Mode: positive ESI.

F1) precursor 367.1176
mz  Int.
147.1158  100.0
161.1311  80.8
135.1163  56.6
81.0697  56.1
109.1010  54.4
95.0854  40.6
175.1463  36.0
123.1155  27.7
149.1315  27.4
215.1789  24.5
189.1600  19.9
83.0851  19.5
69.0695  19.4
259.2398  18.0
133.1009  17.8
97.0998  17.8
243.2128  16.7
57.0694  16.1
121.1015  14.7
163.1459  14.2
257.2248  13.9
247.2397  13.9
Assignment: Low-mass fragments fit 149.1315 C11H17+, 147.1158 C11H15+, 135.1163 C10H15+, 133.1009 C10H13+, 121.1015 C9H13+, 109.1010 C8H13+, 95.0854 C7H11+, 83.0851 C6H11+, 81.0697 C6H9+, 69.0695 C5H9+, 57.0694 C4H9+. No confident formula. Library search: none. Observed at 14.8 min.

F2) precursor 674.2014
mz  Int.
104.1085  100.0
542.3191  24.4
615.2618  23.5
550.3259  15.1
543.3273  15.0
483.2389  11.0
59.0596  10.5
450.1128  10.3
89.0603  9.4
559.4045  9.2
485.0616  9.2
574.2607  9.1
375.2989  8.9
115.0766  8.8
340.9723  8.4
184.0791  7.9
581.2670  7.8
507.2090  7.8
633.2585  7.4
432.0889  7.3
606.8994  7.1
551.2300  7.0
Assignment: Low-mass fragments fit 89.0603 C4H9O2+, 59.0596 C2H7N2+. No confident formula. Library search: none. Observed at 14.8 min.

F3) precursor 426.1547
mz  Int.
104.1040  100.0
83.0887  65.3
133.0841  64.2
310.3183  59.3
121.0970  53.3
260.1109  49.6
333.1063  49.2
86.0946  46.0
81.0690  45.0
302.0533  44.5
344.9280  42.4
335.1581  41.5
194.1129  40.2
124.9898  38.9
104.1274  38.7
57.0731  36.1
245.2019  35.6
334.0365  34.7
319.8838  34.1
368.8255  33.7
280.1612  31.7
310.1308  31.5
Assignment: Low-mass fragments fit 81.0690 C6H9+. No confident formula. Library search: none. Observed at 14.9 min.

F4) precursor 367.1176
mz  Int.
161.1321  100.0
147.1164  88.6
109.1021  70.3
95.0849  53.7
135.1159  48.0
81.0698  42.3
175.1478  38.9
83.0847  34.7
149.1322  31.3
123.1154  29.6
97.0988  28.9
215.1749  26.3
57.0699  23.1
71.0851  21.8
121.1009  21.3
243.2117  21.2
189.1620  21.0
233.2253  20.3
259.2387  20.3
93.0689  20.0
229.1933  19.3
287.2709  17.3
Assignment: Low-mass fragments fit 161.1321 C12H17+, 149.1322 C11H17+, 147.1164 C11H15+, 135.1159 C10H15+, 121.1009 C9H13+, 95.0849 C7H11+, 93.0689 C7H9+, 83.0847 C6H11+, 81.0698 C6H9+, 71.0851 C5H11+, 57.0699 C4H9+. No confident formula. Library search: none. Observed at 14.9 min.

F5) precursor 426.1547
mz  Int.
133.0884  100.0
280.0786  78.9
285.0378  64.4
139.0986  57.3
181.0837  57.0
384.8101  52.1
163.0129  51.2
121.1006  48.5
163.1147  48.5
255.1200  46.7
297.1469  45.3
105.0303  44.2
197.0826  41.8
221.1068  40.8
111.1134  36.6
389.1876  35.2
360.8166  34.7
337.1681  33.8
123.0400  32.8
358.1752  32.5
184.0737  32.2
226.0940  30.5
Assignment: Low-mass fragments fit 121.1006 C9H13+. No confident formula. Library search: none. Observed at 14.9 min.

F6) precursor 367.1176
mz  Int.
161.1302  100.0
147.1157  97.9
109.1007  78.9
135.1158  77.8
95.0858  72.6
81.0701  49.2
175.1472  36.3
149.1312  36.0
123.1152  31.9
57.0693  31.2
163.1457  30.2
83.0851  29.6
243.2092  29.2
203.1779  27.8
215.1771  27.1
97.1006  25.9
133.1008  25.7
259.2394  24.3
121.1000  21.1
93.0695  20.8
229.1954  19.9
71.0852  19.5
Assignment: Low-mass fragments fit 149.1312 C11H17+, 147.1157 C11H15+, 135.1158 C10H15+, 133.1008 C10H13+, 121.1000 C9H13+, 109.1007 C8H13+, 97.1006 C7H13+, 95.0858 C7H11+, 93.0695 C7H9+, 83.0851 C6H11+, 81.0701 C6H9+, 71.0852 C5H11+, 57.0693 C4H9+. No confident formula. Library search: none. Observed at 14.9 min.

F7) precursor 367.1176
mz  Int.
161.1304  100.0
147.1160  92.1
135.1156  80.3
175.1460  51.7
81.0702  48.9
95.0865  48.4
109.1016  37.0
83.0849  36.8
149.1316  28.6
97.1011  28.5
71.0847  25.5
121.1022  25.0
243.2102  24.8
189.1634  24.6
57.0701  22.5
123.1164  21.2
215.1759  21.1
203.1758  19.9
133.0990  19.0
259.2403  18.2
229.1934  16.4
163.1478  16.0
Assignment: Low-mass fragments fit 163.1478 C12H19+, 149.1316 C11H17+, 147.1160 C11H15+, 135.1156 C10H15+, 123.1164 C9H15+, 109.1016 C8H13+, 97.1011 C7H13+, 83.0849 C6H11+, 81.0702 C6H9+, 71.0847 C5H11+, 57.0701 C4H9+. No confident formula. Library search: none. Observed at 15.0 min.

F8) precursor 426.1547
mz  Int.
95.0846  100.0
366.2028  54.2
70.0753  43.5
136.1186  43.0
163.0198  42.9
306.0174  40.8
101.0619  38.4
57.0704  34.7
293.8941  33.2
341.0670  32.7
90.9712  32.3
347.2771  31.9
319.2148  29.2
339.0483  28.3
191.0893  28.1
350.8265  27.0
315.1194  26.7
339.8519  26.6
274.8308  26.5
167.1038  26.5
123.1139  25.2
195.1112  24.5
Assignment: Low-mass fragments fit 95.0846 C7H11+, 57.0704 C4H9+. No confident formula. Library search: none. Observed at 15.0 min.

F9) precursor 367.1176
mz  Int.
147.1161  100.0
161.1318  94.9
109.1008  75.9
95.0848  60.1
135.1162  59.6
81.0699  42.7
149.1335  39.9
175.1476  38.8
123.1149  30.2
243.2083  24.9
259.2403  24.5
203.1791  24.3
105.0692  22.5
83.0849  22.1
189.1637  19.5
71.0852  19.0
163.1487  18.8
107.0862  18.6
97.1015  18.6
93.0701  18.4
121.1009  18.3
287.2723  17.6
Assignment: Low-mass fragments fit 161.1318 C12H17+, 147.1161 C11H15+, 135.1162 C10H15+, 121.1009 C9H13+, 109.1008 C8H13+, 107.0862 C8H11+, 105.0692 C8H9+, 97.1015 C7H13+, 95.0848 C7H11+, 93.0701 C7H9+, 83.0849 C6H11+, 81.0699 C6H9+, 71.0852 C5H11+. No confident formula. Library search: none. Observed at 15.0 min.

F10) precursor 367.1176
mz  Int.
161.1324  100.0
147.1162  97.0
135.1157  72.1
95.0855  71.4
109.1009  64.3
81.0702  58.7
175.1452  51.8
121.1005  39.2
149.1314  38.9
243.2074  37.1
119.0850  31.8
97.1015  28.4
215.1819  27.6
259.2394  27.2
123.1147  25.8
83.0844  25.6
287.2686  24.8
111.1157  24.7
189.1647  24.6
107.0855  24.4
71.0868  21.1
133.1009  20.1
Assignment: Candidate ion formulas, none certain: C21H19O6+ 0.62. Top candidate: [M+H]+ of C21H18O6. Assuming C21H19O6+: fragments: 133.1009 C10H13+, 121.1005 C9H13+, 119.0850 C9H11+, 107.0855 C8H11+, 95.0855 C7H11+, 83.0844 C6H11+, 81.0702 C6H9+. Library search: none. Observed at 15.1 min.

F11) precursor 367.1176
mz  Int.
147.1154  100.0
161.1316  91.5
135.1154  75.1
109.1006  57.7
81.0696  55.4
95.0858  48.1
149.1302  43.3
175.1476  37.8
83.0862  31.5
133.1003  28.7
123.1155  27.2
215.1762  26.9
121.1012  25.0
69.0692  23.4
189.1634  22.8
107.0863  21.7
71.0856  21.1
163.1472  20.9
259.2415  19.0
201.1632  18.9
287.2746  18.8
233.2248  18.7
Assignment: Low-mass fragments fit 163.1472 C12H19+, 161.1316 C12H17+, 133.1003 C10H13+, 121.1012 C9H13+, 109.1006 C8H13+, 95.0858 C7H11+, 83.0862 C6H11+, 81.0696 C6H9+, 71.0856 C5H11+, 69.0692 C5H9+. No confident formula. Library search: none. Observed at 15.2 min.

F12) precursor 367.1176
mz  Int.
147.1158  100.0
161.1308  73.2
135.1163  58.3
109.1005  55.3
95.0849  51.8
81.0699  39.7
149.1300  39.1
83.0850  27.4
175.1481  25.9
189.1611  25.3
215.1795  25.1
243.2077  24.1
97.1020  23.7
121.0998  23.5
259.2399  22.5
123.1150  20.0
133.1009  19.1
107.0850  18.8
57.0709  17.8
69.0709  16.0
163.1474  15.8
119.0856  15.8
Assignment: Low-mass fragments fit 163.1474 C12H19+, 147.1158 C11H15+, 135.1163 C10H15+, 133.1009 C10H13+, 119.0856 C9H11+, 109.1005 C8H13+, 107.0850 C8H11+, 95.0849 C7H11+, 83.0850 C6H11+, 81.0699 C6H9+. No confident formula. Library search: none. Observed at 15.2 min.

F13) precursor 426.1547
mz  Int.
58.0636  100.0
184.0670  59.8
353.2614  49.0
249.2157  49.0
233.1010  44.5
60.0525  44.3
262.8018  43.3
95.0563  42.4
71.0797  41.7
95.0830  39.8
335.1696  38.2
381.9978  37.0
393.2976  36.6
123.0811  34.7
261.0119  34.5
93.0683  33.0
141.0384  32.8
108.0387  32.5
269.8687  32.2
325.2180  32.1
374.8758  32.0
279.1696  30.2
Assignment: Low-mass fragments fit 123.0811 C8H11O+. No confident formula. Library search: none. Observed at 15.3 min.

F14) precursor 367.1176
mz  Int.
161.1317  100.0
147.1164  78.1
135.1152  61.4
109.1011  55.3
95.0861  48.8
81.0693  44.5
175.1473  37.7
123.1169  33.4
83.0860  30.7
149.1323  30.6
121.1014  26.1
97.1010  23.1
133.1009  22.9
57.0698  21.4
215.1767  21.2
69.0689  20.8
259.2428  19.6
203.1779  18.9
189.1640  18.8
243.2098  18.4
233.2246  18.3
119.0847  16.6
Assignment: Low-mass fragments fit 161.1317 C12H17+, 149.1323 C11H17+, 147.1164 C11H15+, 133.1009 C10H13+, 123.1169 C9H15+, 121.1014 C9H13+, 119.0847 C9H11+, 109.1011 C8H13+, 97.1010 C7H13+, 95.0861 C7H11+, 83.0860 C6H11+, 81.0693 C6H9+, 69.0689 C5H9+, 57.0698 C4H9+. No confident formula. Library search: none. Observed at 15.3 min.

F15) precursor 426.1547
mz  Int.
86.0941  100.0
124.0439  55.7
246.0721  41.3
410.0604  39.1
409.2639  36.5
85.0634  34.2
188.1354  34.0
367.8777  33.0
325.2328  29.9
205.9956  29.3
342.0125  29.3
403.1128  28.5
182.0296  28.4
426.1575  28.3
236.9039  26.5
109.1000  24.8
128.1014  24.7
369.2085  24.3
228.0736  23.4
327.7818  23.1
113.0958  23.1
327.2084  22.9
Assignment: Low-mass fragments fit 109.1000 C8H13+. No confident formula. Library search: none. Observed at 15.3 min.

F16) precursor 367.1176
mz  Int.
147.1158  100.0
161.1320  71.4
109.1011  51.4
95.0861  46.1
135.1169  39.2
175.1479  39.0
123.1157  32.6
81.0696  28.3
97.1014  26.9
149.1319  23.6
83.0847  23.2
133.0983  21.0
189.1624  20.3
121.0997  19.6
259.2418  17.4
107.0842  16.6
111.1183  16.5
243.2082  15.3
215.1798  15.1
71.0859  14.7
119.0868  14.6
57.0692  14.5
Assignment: Candidate ion formulas, none certain: C21H19O6+ 0.69. Assuming C21H19O6+: peaks explained: 95.0861 C7H11+, 83.0847 C6H11+, 81.0696 C6H9+, 71.0859 C5H11+, 57.0692 C4H9+. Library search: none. Observed at 15.3 min.

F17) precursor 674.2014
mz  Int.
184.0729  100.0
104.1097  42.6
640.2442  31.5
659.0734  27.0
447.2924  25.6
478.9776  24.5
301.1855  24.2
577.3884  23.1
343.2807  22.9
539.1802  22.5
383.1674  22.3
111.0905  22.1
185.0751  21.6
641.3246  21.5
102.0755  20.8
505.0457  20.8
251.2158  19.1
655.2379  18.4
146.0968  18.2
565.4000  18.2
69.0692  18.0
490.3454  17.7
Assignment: Low-mass fragments fit 146.0968 C10H12N+, 69.0692 C5H9+. No confident formula. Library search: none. Observed at 15.4 min.

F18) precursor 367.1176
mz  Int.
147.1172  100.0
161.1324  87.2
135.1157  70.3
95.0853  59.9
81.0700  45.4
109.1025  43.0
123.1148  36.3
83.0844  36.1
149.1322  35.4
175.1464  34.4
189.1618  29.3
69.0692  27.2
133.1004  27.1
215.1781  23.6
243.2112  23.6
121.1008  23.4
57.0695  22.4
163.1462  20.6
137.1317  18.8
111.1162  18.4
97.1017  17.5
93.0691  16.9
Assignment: Candidate ion formulas, none certain: C21H19O6+ 0.55. Assuming C21H19O6+: assigned ions: 133.1004 C10H13+, 121.1008 C9H13+, 95.0853 C7H11+, 93.0691 C7H9+, 83.0844 C6H11+, 81.0700 C6H9+, 69.0692 C5H9+, 57.0695 C4H9+. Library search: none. Observed at 15.4 min.

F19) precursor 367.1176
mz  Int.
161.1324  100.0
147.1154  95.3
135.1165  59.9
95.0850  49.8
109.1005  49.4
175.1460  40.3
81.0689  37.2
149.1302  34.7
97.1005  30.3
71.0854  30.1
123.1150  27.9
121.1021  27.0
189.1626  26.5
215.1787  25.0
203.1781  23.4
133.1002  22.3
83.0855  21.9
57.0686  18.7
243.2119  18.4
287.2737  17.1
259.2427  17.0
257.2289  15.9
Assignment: Low-mass fragments fit 161.1324 C12H17+, 135.1165 C10H15+, 133.1002 C10H13+, 109.1005 C8H13+, 97.1005 C7H13+, 95.0850 C7H11+, 83.0855 C6H11+, 81.0689 C6H9+, 71.0854 C5H11+. No confident formula. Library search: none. Observed at 15.5 min.

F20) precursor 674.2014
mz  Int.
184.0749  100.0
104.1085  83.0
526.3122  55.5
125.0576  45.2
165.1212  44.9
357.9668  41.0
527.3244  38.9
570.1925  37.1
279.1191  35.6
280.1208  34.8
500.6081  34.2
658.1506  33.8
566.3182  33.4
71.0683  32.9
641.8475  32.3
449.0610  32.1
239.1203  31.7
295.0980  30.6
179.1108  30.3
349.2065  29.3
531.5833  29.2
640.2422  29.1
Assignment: No confident formula. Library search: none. Observed at 15.5 min.

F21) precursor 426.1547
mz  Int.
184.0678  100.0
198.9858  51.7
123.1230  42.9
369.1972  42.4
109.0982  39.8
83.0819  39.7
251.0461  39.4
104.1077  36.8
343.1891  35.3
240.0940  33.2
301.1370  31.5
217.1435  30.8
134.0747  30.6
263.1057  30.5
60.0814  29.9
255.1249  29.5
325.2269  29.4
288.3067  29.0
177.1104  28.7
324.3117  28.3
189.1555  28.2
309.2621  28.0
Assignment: Low-mass fragments fit 104.1077 C5H14NO+, 60.0814 C3H10N+. Often a marker: 104.1077 (choline); isomers are possible. No confident formula. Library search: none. Observed at 15.5 min.

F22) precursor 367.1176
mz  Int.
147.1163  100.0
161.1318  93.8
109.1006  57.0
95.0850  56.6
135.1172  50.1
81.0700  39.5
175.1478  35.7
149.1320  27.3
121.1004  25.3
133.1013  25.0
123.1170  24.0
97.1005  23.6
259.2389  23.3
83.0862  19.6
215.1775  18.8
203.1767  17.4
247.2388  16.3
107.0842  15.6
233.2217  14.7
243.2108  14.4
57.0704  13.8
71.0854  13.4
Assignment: Candidate ion formulas, none certain: C21H19O6+ 0.69; C14H24O9P+ 0.08. Assuming C21H19O6+: fragment formulas: 133.1013 C10H13+, 121.1004 C9H13+, 95.0850 C7H11+, 83.0862 C6H11+, 81.0700 C6H9+, 71.0854 C5H11+, 57.0704 C4H9+. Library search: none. Observed at 15.5 min.

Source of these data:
Species: Homo sapiens
Instrument: 6520 Quadrupole Time-of-Flight LC/MS
Preparation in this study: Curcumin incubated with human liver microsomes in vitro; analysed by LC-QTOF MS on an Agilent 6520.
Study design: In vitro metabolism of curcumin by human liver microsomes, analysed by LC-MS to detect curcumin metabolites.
Run details: treatment: curcumin; material: human liver microsomes; setting: in vitro incubation
Title: curcumin metabolite by human liver microsomes in vitro
Repository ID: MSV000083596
